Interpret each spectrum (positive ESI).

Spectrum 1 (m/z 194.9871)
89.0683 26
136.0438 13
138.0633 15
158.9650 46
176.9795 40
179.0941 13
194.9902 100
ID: Likely inorganic or metal-containing ion. This scan alone may not settle the call. Estimated probability 0.74. Elutes at 5.0 min.

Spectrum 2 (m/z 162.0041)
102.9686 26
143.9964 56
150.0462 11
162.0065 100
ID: Likely inorganic or metal-containing ion. This scan alone may not settle the call. Estimated probability 0.77. Elutes at 6.2 min.

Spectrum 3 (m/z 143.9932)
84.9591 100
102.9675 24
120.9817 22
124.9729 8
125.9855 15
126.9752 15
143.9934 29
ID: Likely inorganic or metal-containing ion. Estimated probability 0.80. Elutes at 4.5 min.

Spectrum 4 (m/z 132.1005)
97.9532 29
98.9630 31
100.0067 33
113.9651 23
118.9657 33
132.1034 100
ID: Tentative composition C6H14NO2+. This scan alone may not settle the call. Elutes at 7.3 min.

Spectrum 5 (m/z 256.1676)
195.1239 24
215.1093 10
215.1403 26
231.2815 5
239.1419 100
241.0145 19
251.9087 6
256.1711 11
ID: Mass differences fit NH3 to 239.1419. Formula candidates: C12H22N3O3+, score 0.53; C17H22NO+, score 0.31; C10H27NO4P+, score 0.13. If right, neutral C12H21N3O3, [M+H]+. Under C12H22N3O3+: fragment formulas: 239.1419 C12H19N2O3+, 215.1403 C10H19N2O3+. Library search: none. Elutes at 8.7 min.

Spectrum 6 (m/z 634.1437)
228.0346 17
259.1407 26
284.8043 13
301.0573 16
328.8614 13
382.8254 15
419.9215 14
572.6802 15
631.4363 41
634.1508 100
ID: Tentative composition C27H30NaO16+. The selected precursor is its M+1 isotope peak. Elutes at 8.1 min.

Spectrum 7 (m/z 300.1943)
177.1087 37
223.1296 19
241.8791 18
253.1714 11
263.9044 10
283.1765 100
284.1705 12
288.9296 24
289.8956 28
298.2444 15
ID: Tentative composition C19H26NO2+. This scan alone may not settle the call. Much of the strong signal is not assigned to this ion. Elutes at 2.3 min.

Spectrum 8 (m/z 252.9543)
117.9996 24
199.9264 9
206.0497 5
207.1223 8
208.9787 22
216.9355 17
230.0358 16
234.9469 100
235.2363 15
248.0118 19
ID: Likely inorganic or metal-containing ion. This scan alone may not settle the call. Estimated probability 0.78. Elutes at 5.3 min.

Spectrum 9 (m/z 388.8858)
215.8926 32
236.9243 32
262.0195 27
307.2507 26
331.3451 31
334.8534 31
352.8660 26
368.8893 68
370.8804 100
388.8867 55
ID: Mass differences fit 2 H2O to 352.8660, 3 H2O to 334.8534. No confident formula. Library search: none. Elutes at 4.0 min.

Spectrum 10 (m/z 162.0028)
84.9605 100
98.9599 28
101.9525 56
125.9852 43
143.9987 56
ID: Likely inorganic or metal-containing ion. This scan alone may not settle the call. Estimated probability 0.74. Elutes at 3.3 min.

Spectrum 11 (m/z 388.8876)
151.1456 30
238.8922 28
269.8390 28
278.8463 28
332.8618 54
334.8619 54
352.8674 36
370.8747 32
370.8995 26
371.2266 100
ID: Mass differences fit H2O to 370.8747, 2 H2O to 352.8674. No confident formula. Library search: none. Elutes at 2.5 min.

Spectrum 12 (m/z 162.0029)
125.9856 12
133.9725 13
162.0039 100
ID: Likely inorganic or metal-containing ion. This scan alone may not settle the call. Estimated probability 0.73. Elutes at 5.6 min.

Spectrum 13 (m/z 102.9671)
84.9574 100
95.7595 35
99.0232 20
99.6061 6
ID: Tentative composition C3H3S2+. Possibly formed in the source. Elutes at 5.6 min.

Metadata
Instrument: maXis
Method: C18 reverse phase, ESI positive, maXis
Run type: blank
Title: Shiseido skin samples
